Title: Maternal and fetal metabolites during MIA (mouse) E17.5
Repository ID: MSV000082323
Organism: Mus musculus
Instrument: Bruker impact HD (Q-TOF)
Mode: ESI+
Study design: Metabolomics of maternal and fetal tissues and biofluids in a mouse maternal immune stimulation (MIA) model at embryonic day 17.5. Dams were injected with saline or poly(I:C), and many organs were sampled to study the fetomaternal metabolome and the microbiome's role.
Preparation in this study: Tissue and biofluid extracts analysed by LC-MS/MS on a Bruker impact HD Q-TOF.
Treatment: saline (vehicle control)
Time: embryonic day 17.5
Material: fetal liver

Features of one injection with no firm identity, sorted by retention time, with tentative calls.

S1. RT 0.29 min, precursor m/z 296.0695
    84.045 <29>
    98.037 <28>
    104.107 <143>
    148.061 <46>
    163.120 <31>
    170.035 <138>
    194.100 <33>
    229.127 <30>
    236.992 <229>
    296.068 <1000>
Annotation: Fragments with one fitting formula: 84.045 C4H6NO+. No formula scored well. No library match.

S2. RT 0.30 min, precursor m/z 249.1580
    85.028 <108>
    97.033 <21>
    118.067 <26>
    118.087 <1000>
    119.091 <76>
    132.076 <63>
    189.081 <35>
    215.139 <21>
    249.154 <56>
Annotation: Fragments with one fitting formula: 118.087 C5H12NO2+, 85.028 C4H5O2+. Candidate ion formulas, none certain: C14H21N2O2+, score 0.16. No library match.

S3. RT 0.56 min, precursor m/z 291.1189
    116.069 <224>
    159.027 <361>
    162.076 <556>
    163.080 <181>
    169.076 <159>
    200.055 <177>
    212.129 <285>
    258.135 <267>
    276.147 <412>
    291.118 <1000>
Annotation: Ion formula probably C11H19N2O7+. The call may need more than this one scan.

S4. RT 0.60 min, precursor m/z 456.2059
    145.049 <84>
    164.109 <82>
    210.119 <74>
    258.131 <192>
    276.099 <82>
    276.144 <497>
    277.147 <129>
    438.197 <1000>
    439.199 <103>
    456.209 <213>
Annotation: Neutral losses: H2O to 438.197, C6H12O6 to 276.144. No formula scored well. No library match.

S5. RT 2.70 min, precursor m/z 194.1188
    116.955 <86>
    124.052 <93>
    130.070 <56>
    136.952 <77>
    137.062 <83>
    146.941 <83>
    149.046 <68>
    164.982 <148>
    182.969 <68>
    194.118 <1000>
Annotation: Ion formula probably C11H16NO2+. This scan alone may not settle the call.

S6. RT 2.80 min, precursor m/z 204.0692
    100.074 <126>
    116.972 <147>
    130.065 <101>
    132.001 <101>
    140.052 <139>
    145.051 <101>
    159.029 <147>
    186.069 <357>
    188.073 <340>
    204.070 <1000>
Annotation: Neutral losses: CH2O2 + H2O to 140.052. No formula scored well. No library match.

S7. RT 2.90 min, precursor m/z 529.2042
    156.080 <330> (C11H10N+)
    178.074 <236>
    188.074 <490>
    229.096 <1000> (C13H13N2O2+)
    271.115 <226> (C8H19N2O8+)
    511.190 <1000> (C23H31N2O11+ loss of H2O)
    512.196 <321>
    527.101 <250>
    527.256 <226>
    529.199 <703> (C23H33N2O12+ (precursor))
Annotation: C23H33N2O12+; most likely C23H32N2O12 as [M+H]+. No structure assigned. This scan alone may not settle the call.

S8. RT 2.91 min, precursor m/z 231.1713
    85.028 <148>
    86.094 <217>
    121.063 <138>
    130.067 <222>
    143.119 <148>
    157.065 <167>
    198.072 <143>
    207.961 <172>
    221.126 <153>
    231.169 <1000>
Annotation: Ion formula probably C11H23N2O3+. This scan alone may not settle the call. Some main peaks are unassigned, so the spectrum may be mixed.

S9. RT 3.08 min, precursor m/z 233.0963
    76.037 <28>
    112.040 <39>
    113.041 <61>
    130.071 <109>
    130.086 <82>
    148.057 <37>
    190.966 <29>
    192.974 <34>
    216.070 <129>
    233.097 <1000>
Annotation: Ion formula probably C9H17N2O3S+.

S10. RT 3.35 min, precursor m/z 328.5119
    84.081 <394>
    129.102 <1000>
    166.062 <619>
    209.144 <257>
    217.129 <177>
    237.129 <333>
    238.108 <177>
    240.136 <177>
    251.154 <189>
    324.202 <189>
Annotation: Fragments with one fitting formula: 84.081 C5H10N+. No formula scored well. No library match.

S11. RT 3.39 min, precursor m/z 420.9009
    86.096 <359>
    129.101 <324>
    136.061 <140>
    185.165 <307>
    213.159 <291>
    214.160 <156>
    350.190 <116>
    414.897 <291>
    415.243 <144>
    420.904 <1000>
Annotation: Fragments with one fitting formula: 86.096 C5H12N+. No formula scored well. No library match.

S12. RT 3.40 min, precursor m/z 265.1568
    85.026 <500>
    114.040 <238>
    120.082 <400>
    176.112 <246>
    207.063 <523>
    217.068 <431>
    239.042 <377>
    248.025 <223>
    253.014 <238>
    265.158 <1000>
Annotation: Fragments with one fitting formula: 120.082 C8H10N+. No formula scored well. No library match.

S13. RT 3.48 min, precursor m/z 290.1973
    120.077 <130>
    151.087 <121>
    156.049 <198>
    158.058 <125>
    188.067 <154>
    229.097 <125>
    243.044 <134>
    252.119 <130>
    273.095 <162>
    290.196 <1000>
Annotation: Ion formula probably C14H28NO5+. The call may need more than this one scan.

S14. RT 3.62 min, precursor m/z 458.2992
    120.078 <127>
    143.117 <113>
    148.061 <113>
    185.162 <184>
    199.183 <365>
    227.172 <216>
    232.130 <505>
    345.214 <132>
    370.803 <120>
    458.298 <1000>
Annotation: No formula scored well. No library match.

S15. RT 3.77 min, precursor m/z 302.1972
    79.055 <49> (C6H7+)
    81.070 <116> (C6H9+)
    85.030 <98> (C4H5O2+)
    99.080 <332> (C6H11O+)
    163.029 <52>
    180.027 <65>
    239.074 <51>
    243.127 <78>
    270.804 <49>
    302.195 <1000> (C15H28NO5+ (precursor))
Annotation: Ion formula probably C15H28NO5+. This scan alone may not settle the call.

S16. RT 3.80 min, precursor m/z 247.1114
    101.040 <40> (C8H5+)
    130.050 <74> (C5H8NO3+)
    144.084 <63> (C7H14NS+)
    148.038 <62>
    162.022 <109> (C5H8NO3S+ loss of C5H11N)
    177.041 <61>
    216.047 <42>
    228.990 <39>
    230.086 <175> (C10H16NO3S+ loss of NH3)
    247.113 <1000> (C10H19N2O3S+ (precursor))
Annotation: C10H19N2O3S+; most likely C10H18N2O3S as [M+H]+. No structure assigned. This scan alone may not settle the call.

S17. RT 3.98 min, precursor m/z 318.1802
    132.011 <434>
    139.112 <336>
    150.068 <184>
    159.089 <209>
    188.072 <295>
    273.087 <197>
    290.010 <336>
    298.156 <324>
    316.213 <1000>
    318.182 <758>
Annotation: No formula scored well. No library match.

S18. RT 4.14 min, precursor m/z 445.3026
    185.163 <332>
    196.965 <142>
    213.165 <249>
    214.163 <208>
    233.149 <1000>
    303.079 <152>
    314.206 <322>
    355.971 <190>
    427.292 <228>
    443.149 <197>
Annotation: Ion formula probably C21H41N4O6+.

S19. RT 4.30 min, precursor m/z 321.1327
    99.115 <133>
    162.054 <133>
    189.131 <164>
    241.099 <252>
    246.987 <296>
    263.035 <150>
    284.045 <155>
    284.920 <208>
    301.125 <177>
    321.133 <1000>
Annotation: Neutral losses: HF to 301.125. No formula scored well. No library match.

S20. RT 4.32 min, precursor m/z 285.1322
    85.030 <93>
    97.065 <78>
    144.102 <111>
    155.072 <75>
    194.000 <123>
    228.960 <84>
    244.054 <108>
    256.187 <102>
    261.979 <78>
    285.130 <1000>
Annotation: Ion formula probably C12H22NaO6+. This ion alone may not settle the call.

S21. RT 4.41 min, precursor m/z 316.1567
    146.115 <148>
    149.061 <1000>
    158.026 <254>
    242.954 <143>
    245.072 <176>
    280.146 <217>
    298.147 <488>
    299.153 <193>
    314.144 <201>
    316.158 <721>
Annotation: Neutral losses: H2O to 298.147. No formula scored well. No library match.

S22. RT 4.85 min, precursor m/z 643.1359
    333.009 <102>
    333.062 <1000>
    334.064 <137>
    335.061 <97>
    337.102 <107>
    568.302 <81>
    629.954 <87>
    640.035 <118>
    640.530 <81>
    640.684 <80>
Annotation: [2M+Na]+ of C12H14N4O4S, probably Sulfadimethoxine, COc1cc(NS(=O)(=O)c2ccc(N)cc2)nc(OC)n1. This ion alone may not settle the call.

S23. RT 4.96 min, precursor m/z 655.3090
    120.080 <507> (C8H10N+)
    177.103 <149> (C10H13N2O+)
    233.169 <156>
    262.123 <292> (C18H16NO+)
    281.115 <169>
    347.205 <427>
    348.214 <172>
    375.207 <199>
    522.283 <185>
    655.315 <1000> (C32H43N6O9+ (precursor))
Annotation: Ion formula probably C32H43N6O9+.
Ranked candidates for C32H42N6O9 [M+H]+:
  CC(C)CC(NC(=O)CNC(=O)C(Cc1ccccc1)NC(=O)CN)C(=O)NC(Cc1ccccc1)C(=O)NC(CC(=O)O)C(=O)O (0.20)
  CC(C)C(NC(=O)C(Cc1ccccc1)NC(=O)C(CCC(=O)O)NC(=O)C(N)Cc1ccccc1)C(=O)NCC(=O)NCC(=O)O (0.05)
  not listed (0.75)

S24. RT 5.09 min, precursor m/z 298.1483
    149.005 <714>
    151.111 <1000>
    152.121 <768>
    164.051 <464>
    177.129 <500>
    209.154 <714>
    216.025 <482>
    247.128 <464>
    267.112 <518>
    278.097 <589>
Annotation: Candidate ion formulas, none certain: C15H24NO3S+, score 0.23. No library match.

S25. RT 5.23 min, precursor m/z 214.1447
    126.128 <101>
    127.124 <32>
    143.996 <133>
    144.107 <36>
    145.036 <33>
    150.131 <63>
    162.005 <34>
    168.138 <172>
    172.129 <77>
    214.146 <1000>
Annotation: Neutral losses: CH2O2 to 168.138. Fragments with one fitting formula: 126.128 C8H16N+. No formula scored well. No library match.

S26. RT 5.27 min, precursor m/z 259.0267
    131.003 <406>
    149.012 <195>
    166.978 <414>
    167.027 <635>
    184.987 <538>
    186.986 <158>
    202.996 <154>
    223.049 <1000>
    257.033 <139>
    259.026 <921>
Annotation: Reads as iron adduct ion (FeC9H15O5+). This scan alone may not settle the call.

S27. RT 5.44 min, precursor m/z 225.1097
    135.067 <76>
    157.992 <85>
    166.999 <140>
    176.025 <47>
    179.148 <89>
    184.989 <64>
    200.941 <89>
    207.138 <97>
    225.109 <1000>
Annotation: Ion formula probably C10H18NaO4+. This ion alone may not settle the call.

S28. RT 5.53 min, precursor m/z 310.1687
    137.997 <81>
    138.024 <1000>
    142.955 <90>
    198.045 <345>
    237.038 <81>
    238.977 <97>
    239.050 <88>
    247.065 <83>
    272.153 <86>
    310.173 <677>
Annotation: No formula scored well. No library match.

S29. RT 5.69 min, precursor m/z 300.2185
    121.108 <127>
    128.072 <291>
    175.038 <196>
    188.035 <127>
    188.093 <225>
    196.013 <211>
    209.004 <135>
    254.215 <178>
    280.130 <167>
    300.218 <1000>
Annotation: Ion formula probably C16H30NO4+. This scan alone may not settle the call.

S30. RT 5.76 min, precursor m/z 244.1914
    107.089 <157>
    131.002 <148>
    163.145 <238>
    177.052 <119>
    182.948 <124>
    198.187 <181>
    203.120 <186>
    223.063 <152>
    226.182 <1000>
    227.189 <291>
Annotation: C13H26NO3+; most likely C13H25NO3 as [M+H]+. No structure assigned.

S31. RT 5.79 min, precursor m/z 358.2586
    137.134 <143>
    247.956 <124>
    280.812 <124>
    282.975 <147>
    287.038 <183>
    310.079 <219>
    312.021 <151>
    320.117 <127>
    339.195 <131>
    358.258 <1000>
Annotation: Fragments with one fitting formula: 137.134 C10H17+. No formula scored well. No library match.

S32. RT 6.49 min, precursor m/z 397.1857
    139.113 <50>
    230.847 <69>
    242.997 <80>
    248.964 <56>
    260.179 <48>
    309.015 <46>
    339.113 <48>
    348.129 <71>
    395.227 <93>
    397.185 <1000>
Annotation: Fragments with one fitting formula: 139.113 C9H15O+. No formula scored well. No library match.

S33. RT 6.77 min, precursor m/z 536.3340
    104.107 <207> (C5H14NO+)
    141.074 <74>
    184.074 <1000> (C5H15NO4P+)
    185.060 <81> (C12H9O2+)
    290.839 <74>
    480.273 <86> (C22H43NO8P+ loss of C4H8)
    518.328 <863> (C26H49NO7P+ loss of H2O)
    519.319 <113>
    534.325 <108>
    536.337 <158> (C26H51NO8P+ (precursor))
Annotation: Tentatively the lipid PC 18:1 (C26H50NO8P, [M+H]+).

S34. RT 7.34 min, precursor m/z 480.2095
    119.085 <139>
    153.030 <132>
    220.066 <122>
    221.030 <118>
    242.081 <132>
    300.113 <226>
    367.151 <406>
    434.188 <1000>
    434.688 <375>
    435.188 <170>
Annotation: Neutral losses: CH3NO to 435.188. Fragments with one fitting formula: 119.085 C9H11+. No formula scored well. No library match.
